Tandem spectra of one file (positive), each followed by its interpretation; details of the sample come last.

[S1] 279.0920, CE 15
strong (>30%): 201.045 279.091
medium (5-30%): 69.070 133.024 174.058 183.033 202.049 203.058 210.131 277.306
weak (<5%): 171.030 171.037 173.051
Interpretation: C18H16OP+; most likely C18H15OP as [M+H]+. No structure assigned. Class: Benzene and substituted derivatives. A better scan would help confirm this. It comes off at 109 s.
Ranked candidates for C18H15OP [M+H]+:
  Triphenylphosphine oxide, O=P(c1ccccc1)(c1ccccc1)c1ccccc1 0.10
  not listed 0.90
Annotated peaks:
  201.045 C12H10OP+ (C6H6 lost)
  279.091 C18H16OP+ (precursor)

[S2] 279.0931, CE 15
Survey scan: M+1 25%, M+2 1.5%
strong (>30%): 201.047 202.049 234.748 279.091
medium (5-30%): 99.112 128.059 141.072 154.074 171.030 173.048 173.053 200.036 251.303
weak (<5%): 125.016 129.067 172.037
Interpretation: Composition C18H16OP+; not identified further. A better scan would help confirm this. It comes off at 112 s.

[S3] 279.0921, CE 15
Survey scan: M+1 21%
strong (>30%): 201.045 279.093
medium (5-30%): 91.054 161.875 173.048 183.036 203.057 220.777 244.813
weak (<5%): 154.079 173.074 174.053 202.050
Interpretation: Likely Triphenylphosphine oxide, O=P(c1ccccc1)(c1ccccc1)c1ccccc1 (C18H15OP, [M+H]+). Class: Benzene and substituted derivatives. It comes off at 113 s.
Ranked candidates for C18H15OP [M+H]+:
  Triphenylphosphine oxide, O=P(c1ccccc1)(c1ccccc1)c1ccccc1 0.89
  2-diphenylphosphanylphenol, Oc1ccccc1P(c1ccccc1)c1ccccc1 0.04
  not listed 0.07
Annotated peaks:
  201.045 C12H10OP+ (C6H6 lost)
  279.093 C18H16OP+ (precursor)

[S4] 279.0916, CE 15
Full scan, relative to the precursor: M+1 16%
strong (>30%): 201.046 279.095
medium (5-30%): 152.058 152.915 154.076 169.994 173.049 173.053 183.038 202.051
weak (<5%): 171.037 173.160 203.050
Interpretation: Mass differences fit C6H6 to 201.046. Candidate ion formulas, none certain: C10H20N2O3PS+ 0.11. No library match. It comes off at 120 s.

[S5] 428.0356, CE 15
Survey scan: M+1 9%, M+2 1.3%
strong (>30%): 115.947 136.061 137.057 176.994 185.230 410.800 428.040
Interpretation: Best ion formula, uncertain: C10H16N5O10P2+. It comes off at 123 s.
Ranked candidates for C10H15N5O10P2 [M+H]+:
  adenosine-2'-5'-diphosphate, Nc1ncnc2c1ncn2C1OC(COP(=O)(O)O)C(O)C1OP(=O)(O)O 0.20
  not listed 0.80

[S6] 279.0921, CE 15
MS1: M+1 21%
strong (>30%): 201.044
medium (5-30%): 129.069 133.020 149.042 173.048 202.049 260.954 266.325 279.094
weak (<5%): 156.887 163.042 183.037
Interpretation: Likely Triphenylphosphine oxide, O=P(c1ccccc1)(c1ccccc1)c1ccccc1 (C18H15OP, [M+H]+). Class: Benzene and substituted derivatives. It comes off at 113 s.
Ranked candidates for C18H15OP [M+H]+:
  Triphenylphosphine oxide, O=P(c1ccccc1)(c1ccccc1)c1ccccc1 0.72
  not listed 0.28
Annotated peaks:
  201.044 C12H10OP+ (C6H6 lost)
  279.094 C18H16OP+ (precursor)

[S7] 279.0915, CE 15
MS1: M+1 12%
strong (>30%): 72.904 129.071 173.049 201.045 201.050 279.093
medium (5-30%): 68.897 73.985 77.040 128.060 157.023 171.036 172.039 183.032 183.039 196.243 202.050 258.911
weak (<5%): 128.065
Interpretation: Triphenylphosphine oxide, O=P(c1ccccc1)(c1ccccc1)c1ccccc1; C18H15OP, [M+H]+. No standard was run. It comes off at 126 s.

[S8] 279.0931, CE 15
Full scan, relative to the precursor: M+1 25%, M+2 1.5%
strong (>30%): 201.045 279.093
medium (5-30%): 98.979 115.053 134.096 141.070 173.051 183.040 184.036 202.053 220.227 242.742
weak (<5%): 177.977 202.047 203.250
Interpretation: Likely Triphenylphosphine oxide, O=P(c1ccccc1)(c1ccccc1)c1ccccc1 (C18H15OP, [M+H]+). Class: Benzene and substituted derivatives. It comes off at 112 s.
Ranked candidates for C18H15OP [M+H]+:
  Triphenylphosphine oxide, O=P(c1ccccc1)(c1ccccc1)c1ccccc1 0.84
  not listed 0.16
Annotated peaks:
  201.045 C12H10OP+ (C6H6 lost)
  279.093 C18H16OP+ (precursor)

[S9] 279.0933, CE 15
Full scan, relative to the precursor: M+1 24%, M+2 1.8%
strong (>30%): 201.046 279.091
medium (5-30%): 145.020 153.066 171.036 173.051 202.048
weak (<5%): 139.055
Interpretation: Likely Triphenylphosphine oxide, O=P(c1ccccc1)(c1ccccc1)c1ccccc1 (C18H15OP, [M+H]+). Class: Benzene and substituted derivatives. It comes off at 116 s.
Ranked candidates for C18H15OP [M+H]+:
  Triphenylphosphine oxide, O=P(c1ccccc1)(c1ccccc1)c1ccccc1 0.71
  not listed 0.29
Annotated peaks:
  201.046 C12H10OP+ (C6H6 lost)
  279.091 C18H16OP+ (precursor)

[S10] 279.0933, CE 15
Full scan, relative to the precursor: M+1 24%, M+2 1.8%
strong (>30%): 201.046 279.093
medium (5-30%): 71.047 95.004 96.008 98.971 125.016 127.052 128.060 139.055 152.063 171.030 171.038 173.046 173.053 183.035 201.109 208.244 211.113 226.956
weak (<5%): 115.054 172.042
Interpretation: Likely Triphenylphosphine oxide, O=P(c1ccccc1)(c1ccccc1)c1ccccc1 (C18H15OP, [M+H]+). It comes off at 116 s.

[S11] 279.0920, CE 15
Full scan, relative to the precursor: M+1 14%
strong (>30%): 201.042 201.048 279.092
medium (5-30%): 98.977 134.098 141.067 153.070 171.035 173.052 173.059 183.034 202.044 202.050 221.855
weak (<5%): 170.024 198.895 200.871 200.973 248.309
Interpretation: C18H16OP+; most likely C18H15OP as [M+H]+. No structure assigned. Class: Benzene and substituted derivatives. A better scan would help confirm this. It comes off at 111 s.
Ranked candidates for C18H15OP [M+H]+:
  Triphenylphosphine oxide, O=P(c1ccccc1)(c1ccccc1)c1ccccc1 0.10
  not listed 0.90
Annotated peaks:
  201.048 C12H10OP+ (C6H6 lost)
  279.092 C18H16OP+ (precursor)

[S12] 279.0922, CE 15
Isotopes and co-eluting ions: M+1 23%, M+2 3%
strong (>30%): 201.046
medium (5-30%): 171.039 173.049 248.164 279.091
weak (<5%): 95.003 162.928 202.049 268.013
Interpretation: [M+H]+ of C18H15OP; best candidate, uncertain: Triphenylphosphine oxide, O=P(c1ccccc1)(c1ccccc1)c1ccccc1. Class: Benzene and substituted derivatives. It comes off at 118 s.
Ranked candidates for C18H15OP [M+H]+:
  Triphenylphosphine oxide, O=P(c1ccccc1)(c1ccccc1)c1ccccc1 0.70
  5-phenyl-8,9-dihydrobenzo[b]phosphindole 5-oxide, O=P1(c2ccccc2)C2=C(CCC=C2)c2ccccc21 0.03
  not listed 0.27
Annotated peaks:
  201.046 C12H10OP+ (C6H6 lost)
  279.091 C18H16OP+ (precursor)

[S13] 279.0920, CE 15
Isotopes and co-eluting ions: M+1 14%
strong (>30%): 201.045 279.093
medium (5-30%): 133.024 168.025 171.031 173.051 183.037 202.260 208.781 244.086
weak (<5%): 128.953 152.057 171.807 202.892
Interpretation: Likely Triphenylphosphine oxide, O=P(c1ccccc1)(c1ccccc1)c1ccccc1 (C18H15OP, [M+H]+). Class: Benzene and substituted derivatives. It comes off at 111 s.
Ranked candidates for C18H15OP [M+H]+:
  Triphenylphosphine oxide, O=P(c1ccccc1)(c1ccccc1)c1ccccc1 0.71
  not listed 0.29
Annotated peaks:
  201.045 C12H10OP+ (C6H6 lost)
  279.093 C18H16OP+ (precursor)

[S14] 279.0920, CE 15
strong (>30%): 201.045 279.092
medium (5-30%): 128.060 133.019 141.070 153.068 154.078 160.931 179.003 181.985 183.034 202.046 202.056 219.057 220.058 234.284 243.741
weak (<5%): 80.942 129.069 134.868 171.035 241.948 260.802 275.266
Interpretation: Likely Triphenylphosphine oxide, O=P(c1ccccc1)(c1ccccc1)c1ccccc1 (C18H15OP, [M+H]+). Class: Benzene and substituted derivatives. It comes off at 109 s.
Ranked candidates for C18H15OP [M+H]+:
  Triphenylphosphine oxide, O=P(c1ccccc1)(c1ccccc1)c1ccccc1 0.84
  not listed 0.16
Annotated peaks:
  201.045 C12H10OP+ (C6H6 lost)
  279.092 C18H16OP+ (precursor)

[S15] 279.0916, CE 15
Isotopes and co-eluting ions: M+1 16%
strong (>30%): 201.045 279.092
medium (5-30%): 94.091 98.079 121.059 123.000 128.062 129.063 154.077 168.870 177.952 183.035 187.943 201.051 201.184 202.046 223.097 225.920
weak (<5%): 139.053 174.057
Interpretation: Likely Triphenylphosphine oxide, O=P(c1ccccc1)(c1ccccc1)c1ccccc1 (C18H15OP, [M+H]+). Class: Benzene and substituted derivatives. It comes off at 120 s.
Ranked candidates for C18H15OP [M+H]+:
  Triphenylphosphine oxide, O=P(c1ccccc1)(c1ccccc1)c1ccccc1 0.84
  not listed 0.16
Annotated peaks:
  123.000 C6H4OP+
  201.045 C12H10OP+ (C6H6 lost)
  279.092 C18H16OP+ (precursor)

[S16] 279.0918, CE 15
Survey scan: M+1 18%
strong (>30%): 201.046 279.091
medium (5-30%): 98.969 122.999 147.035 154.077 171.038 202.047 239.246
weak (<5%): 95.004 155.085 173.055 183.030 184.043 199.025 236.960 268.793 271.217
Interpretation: [M+H]+ of C18H15OP; best candidate, uncertain: Triphenylphosphine oxide, O=P(c1ccccc1)(c1ccccc1)c1ccccc1. Class: Benzene and substituted derivatives. It comes off at 123 s.
Ranked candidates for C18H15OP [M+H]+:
  Triphenylphosphine oxide, O=P(c1ccccc1)(c1ccccc1)c1ccccc1 0.69
  not listed 0.31
Annotated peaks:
  122.999 C6H4OP+
  201.046 C12H10OP+ (C6H6 lost)
  279.091 C18H16OP+ (precursor)

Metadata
MS platform: Waters SYNAPT G2-S
